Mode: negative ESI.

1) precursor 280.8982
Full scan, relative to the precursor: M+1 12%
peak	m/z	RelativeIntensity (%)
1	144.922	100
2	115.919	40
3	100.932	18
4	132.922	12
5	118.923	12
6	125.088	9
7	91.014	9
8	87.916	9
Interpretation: Likely inorganic or metal-containing ion. Confidence 0.80. Observed at 1472 s. Energy setting: 21.5.

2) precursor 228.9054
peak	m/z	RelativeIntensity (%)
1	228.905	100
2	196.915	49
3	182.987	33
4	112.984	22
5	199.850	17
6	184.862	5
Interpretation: Likely inorganic or metal-containing ion. Confidence 0.80. Observed at 1476 s. Energy setting: 21.5.

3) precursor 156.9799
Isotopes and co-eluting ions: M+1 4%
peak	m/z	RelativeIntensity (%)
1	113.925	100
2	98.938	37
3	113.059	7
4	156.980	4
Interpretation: Likely inorganic or metal-containing ion. Confidence 0.80. Observed at 1471 s. Energy setting: 21.5.

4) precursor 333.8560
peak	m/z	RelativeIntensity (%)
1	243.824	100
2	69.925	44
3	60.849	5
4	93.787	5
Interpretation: Likely inorganic or metal-containing ion. This scan alone may not settle the call. Confidence 0.78. Observed at 1470 s. Energy setting: 21.5.

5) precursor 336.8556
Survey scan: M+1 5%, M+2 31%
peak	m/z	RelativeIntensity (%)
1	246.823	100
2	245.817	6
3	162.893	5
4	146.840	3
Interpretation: Likely inorganic or metal-containing ion. Confidence 0.80. Observed at 1469 s. Energy setting: 21.5.

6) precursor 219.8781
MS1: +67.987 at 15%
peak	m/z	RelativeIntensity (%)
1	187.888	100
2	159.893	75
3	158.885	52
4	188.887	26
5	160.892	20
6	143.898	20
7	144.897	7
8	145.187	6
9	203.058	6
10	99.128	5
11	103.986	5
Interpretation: Likely inorganic or metal-containing ion. Confidence 0.80. Observed at 1469 s. Energy setting: 21.5.

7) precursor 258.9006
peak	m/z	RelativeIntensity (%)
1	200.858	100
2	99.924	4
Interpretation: Likely inorganic or metal-containing ion. This scan alone may not settle the call. Confidence 0.78. Observed at 1471 s. Energy setting: 21.5.

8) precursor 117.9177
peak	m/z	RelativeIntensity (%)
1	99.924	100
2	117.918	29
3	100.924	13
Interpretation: Likely inorganic or metal-containing ion. This scan alone may not settle the call. Confidence 0.78. The spectrum may be mixed. Observed at 1475 s. Energy setting: 21.5.

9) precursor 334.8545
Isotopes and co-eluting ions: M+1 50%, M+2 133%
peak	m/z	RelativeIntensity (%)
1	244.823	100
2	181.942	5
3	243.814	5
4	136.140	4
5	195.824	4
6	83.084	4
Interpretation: Likely inorganic or metal-containing ion. This scan alone may not settle the call. Confidence 0.78. Observed at 1469 s. Energy setting: 21.5.

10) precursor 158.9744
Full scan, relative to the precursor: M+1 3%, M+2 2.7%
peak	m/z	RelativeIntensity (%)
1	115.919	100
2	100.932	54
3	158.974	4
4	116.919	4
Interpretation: Likely inorganic or metal-containing ion. Confidence 0.80. Observed at 1476 s. Energy setting: 21.5.

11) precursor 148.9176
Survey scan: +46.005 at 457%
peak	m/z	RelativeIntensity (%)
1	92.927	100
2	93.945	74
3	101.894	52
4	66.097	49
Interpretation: Likely inorganic or metal-containing ion. Confidence 0.65. Observed at 1472 s. Energy setting: 21.5.

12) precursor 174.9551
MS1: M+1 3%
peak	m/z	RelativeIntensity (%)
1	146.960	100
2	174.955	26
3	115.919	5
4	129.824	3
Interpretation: Likely inorganic or metal-containing ion. Confidence 0.80. Observed at 1472 s. Energy setting: 21.5.

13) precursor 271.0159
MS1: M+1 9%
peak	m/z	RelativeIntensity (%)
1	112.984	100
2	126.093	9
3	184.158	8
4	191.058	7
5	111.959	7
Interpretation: Likely inorganic or metal-containing ion. Confidence 0.65. Observed at 1472 s. Energy setting: 21.5.

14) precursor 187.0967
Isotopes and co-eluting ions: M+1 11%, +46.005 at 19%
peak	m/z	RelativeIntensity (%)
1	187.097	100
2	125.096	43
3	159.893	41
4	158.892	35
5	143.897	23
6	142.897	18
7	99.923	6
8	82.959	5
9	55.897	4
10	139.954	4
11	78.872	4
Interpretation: Likely inorganic or metal-containing ion. This scan alone may not settle the call. Confidence 0.78. Observed at 1472 s. Energy setting: 21.5.

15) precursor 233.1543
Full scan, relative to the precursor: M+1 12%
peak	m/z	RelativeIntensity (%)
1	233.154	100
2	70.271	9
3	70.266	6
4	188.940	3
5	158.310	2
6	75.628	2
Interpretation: Likely inorganic or metal-containing ion. This scan alone may not settle the call. Confidence 0.78. Observed at 1471 s. Energy setting: 21.5.

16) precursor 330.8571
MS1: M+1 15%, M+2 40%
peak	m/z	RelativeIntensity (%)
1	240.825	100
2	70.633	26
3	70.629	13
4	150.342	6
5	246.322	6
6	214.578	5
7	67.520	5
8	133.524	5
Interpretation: Likely inorganic or metal-containing ion. This scan alone may not settle the call. Confidence 0.78. Observed at 1470 s. Energy setting: 21.5.

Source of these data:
Source: Solanum lycopersicum
Mass spectrometer: Thermo Q Exactive Plus Orbitrap
Sample metadata: strain: Moneymaker; treatment: control (no waterlogging); method: C30 reversed phase, negative mode; material: roots; extract: isopropanol/chloroform/methanol lipid extraction; chromatography: Reversed phase; Thermo Accucore C30 (150 x 2.1mm,2.6um)
Title: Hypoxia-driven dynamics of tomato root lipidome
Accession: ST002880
